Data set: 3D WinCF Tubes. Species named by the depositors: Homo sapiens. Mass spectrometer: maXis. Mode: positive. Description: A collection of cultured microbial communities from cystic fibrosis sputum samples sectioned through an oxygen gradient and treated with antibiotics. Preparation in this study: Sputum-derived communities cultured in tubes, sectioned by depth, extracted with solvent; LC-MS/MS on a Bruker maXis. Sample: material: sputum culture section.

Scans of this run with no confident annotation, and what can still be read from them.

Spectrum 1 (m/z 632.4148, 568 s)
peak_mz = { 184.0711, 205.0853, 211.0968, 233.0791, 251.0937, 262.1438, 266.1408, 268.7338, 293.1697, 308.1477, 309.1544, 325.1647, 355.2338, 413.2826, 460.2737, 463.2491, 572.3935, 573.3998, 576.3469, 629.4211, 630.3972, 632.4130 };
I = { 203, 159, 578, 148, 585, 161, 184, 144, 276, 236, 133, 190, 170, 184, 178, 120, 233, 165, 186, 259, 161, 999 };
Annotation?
Neutral losses: C4H8 to 576.3469, C2H4O2 to 572.3935. No formula scored well. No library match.

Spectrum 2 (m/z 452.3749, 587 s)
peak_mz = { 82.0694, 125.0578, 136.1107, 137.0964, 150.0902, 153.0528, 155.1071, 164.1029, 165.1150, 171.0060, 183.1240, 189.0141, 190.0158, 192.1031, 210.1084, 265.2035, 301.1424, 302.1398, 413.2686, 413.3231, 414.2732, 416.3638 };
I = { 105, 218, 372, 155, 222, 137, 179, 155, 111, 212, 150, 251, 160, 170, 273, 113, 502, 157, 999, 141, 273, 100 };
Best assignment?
Small ions: 155.1071 C9H15O2+. No formula scored well. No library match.

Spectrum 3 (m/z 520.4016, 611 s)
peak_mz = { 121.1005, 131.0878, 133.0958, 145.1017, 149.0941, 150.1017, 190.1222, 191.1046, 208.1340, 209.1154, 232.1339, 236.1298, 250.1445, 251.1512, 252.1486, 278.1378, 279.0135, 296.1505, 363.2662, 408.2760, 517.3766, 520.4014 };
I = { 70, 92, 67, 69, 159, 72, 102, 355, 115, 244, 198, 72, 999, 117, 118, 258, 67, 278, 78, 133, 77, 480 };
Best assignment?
Small ions: 145.1017 C11H13+, 133.0958 C5H13N2O2+. No formula scored well. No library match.

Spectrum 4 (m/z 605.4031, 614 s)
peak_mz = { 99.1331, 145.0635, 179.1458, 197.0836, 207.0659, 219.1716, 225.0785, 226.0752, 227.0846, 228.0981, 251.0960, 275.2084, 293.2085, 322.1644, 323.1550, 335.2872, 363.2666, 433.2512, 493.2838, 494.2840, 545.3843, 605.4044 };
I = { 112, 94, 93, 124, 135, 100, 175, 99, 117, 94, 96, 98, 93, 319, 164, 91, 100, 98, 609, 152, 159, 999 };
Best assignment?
Best ion formula, uncertain: C33H58NaO8+. A better scan would help confirm this.

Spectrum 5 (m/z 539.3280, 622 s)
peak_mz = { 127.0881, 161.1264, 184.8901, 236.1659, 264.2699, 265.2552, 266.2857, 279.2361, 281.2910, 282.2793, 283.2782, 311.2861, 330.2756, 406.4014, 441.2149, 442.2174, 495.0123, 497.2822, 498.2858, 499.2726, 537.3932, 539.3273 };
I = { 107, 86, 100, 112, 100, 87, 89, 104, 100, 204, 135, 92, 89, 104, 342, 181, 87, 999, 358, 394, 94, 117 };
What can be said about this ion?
Best ion formula, uncertain: C31H49NaO4P+. This ion alone may not settle the call.

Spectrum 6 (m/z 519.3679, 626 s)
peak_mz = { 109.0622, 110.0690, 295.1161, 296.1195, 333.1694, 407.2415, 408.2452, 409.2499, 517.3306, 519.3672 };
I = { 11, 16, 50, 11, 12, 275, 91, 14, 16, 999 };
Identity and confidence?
Ion C29H52NaO6+, likely [M+Na]+ of C29H52O6; structure open. Estimated probability 0.78.
Fragment ions: 519.3672 precursor | 407.2415 C21H36NaO6+ | 295.1161 C13H20NaO6+ | 109.0622 C5H10NaO+

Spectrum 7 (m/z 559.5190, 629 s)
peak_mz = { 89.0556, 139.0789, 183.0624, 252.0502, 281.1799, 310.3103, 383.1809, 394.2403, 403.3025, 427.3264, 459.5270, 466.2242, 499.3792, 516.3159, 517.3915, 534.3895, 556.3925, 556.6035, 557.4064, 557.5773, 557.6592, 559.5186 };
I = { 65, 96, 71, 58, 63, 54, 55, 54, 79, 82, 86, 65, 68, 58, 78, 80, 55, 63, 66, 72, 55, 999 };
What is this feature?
The ion is C34H68N2NaO2+. This ion alone may not settle the call.

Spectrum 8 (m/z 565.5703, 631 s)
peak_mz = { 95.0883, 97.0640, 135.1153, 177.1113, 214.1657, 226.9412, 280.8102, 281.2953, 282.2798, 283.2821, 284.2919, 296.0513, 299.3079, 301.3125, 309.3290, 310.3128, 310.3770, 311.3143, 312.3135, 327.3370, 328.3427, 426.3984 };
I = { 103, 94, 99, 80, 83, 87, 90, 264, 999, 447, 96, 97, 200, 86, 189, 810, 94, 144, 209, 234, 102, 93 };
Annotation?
The ion is C36H73N2O2+. A better scan would help confirm this.

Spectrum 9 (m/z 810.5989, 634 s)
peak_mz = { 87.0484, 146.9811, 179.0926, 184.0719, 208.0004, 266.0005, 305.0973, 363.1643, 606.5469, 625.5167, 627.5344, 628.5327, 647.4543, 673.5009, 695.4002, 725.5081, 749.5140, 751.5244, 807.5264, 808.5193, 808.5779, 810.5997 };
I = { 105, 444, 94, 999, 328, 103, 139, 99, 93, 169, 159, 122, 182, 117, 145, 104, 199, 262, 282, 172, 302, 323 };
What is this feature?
Probably PC 38:4, C46H84NO8P, as [M+H]+.

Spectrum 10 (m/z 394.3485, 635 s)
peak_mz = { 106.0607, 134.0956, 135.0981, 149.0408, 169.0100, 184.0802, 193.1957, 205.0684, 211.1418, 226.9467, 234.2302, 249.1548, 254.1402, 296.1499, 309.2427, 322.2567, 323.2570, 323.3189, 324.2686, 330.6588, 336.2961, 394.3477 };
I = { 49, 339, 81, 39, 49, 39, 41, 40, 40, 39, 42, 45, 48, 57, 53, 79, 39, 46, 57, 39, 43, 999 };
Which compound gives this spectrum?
The ion is C28H44N+. A better scan would help confirm this.

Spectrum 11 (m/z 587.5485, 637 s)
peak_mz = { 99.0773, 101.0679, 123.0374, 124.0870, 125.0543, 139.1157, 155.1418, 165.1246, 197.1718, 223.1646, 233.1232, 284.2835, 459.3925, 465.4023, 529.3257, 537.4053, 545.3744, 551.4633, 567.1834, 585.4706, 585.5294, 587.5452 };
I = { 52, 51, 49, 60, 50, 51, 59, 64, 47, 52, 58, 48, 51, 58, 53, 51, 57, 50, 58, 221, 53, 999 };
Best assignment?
Best ion formula, uncertain: C36H72N2NaO2+. This ion alone may not settle the call.

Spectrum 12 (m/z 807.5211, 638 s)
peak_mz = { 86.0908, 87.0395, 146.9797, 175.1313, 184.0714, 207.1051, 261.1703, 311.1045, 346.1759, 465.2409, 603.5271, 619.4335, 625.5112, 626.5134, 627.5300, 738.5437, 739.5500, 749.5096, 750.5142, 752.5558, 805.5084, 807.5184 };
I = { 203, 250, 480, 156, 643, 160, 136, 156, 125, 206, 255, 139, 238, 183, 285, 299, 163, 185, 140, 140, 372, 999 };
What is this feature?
No formula scored well. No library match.

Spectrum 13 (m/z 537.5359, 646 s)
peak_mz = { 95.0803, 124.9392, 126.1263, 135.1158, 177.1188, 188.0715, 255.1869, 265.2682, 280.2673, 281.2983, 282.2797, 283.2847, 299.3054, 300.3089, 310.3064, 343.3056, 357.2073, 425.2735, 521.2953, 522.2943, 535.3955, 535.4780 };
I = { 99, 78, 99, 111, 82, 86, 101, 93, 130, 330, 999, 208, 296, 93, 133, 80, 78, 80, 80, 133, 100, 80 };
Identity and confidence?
Best ion formula, uncertain: C34H69N2O2+. Estimated probability 0.58.
Fragment ions: 299.3054 C18H39N2O+ | 282.2797 C18H36NO+ | 135.1158 C10H15+ | 126.1263 C8H16N+
Structure candidates for C34H68N2O2 [M+H]+, most likely first: N-[2-(hexadecanoylamino)ethyl]hexadecanamide, CCCCCCCCCCCCCCCC(=O)NCCNC(=O)CCCCCCCCCCCCCCC, p=0.29 | none of these, p=0.71

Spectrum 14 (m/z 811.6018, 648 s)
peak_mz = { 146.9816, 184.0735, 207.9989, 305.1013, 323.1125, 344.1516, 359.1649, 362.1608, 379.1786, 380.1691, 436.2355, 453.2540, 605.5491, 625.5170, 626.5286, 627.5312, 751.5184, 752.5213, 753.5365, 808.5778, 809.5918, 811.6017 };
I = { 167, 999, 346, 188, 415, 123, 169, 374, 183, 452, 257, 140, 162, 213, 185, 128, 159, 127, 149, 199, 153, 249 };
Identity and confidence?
Best ion formula, uncertain: C45H84N2O8P+.
Fragment ions: 811.6017 precursor | 753.5365 C43H78O8P+ (loss of C2H6N2) | 752.5213 C42H75NO8P+ (loss of C3H9N) | 751.5184 C43H76O8P+ (loss of C2H8N2) | 207.9989 C5H7NO6P+

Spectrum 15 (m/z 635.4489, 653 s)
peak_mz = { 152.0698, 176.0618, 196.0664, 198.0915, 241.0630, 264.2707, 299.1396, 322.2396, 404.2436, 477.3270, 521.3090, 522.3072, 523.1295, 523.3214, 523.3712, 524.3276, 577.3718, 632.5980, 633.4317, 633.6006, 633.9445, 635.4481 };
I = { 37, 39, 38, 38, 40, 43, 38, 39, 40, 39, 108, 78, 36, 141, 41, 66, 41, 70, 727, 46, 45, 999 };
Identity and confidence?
Best ion formula, uncertain: C35H64NaO8+. This ion alone may not settle the call.

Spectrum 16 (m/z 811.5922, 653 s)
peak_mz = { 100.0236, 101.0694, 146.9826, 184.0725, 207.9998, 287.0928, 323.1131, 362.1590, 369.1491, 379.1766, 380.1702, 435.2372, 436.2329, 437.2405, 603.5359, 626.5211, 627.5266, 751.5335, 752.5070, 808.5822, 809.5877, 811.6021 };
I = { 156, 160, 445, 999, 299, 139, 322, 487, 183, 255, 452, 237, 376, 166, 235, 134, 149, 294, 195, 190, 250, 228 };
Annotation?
Best ion formula, uncertain: C45H84N2O8P+. A better scan would help confirm this. Estimated probability 0.69.
Fragment ions: 811.6021 precursor | 751.5335 C42H76N2O7P+ (loss of C3H8O) | 207.9998 C5H7NO6P+ | 146.9826 C4H4O4P+ | 101.0694 C4H9N2O+

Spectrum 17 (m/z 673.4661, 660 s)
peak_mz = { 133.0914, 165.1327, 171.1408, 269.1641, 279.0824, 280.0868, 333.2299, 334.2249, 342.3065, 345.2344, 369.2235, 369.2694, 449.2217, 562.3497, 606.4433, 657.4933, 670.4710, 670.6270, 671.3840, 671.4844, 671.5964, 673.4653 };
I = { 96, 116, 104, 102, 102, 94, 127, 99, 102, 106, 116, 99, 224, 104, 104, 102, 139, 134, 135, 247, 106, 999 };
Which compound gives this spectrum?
Best ion formula, uncertain: C40H65O8+. A better scan would help confirm this.

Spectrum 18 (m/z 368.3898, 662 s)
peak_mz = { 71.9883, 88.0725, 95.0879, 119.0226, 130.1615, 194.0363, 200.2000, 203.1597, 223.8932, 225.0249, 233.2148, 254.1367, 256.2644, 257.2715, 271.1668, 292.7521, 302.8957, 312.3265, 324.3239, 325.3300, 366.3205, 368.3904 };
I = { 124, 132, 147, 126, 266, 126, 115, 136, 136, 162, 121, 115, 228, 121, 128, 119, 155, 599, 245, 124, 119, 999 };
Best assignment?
Best ion formula, uncertain: C24H50NO+.

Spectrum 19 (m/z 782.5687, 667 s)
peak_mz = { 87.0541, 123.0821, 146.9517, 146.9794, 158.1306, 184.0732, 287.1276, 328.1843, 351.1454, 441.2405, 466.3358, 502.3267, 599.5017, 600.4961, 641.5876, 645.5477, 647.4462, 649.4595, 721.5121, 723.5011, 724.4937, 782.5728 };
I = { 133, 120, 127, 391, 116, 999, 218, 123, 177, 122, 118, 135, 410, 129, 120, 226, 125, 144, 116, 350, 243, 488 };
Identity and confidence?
Ion C44H81NO8P+, likely [M+H]+ of C44H80NO8P; structure open. Likely class: Glycerophospholipids. Estimated probability 0.75.
Fragment ions: 782.5728 precursor | 724.4937 C40H71NO8P+ (loss of C4H10) | 721.5121 C42H74O7P+ (loss of C2H7NO) | 645.5477 C41H73O5+ | 641.5876 C43H77O3+ | 600.4961 C38H66NO4+ | 599.5017 C39H67O4+ | 502.3267 C26H49NO6P+ | 441.2405 C23H38O6P+ | 328.1843 C13H31NO6P+ | 287.1276 C17H19O4+

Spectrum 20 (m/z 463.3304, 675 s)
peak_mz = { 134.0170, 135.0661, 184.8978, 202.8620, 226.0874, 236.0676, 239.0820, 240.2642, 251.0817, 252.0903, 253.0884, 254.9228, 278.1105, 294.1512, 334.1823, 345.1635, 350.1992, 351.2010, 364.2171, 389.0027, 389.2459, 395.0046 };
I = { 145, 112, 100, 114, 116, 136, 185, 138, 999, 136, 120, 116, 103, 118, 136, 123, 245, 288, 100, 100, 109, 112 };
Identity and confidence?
The ion is C30H43N2O2+. A better scan would help confirm this.

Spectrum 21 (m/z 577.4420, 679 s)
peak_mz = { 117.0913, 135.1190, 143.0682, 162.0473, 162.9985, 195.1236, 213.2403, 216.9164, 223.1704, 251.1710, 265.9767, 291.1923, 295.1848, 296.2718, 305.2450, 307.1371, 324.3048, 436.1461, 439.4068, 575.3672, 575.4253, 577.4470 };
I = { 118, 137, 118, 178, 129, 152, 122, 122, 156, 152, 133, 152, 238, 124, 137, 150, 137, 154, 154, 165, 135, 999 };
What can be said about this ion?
Best ion formula, uncertain: C35H61O6+. A better scan would help confirm this.

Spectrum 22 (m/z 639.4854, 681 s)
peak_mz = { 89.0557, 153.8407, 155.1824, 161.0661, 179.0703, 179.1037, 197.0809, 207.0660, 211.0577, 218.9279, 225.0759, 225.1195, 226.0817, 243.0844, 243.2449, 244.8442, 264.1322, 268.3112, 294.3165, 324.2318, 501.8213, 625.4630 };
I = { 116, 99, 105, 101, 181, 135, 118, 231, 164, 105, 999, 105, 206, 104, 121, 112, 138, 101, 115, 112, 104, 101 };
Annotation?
Best ion formula, uncertain: C37H67O8+. This ion alone may not settle the call. Estimated probability 0.52.
Fragment ions: 625.4630 C36H65O8+ (loss of CH2) | 243.0844 C11H15O6+ | 225.0759 C11H13O5+ | 211.0577 C10H11O5+ | 207.0660 C11H11O4+ | 197.0809 C10H13O4+ | 179.0703 C10H11O3+
